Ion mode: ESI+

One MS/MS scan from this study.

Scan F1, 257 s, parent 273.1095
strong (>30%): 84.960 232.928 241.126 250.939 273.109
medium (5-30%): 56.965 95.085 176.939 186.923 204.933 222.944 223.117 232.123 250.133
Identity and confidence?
Reads as inorganic or metal-containing ion.
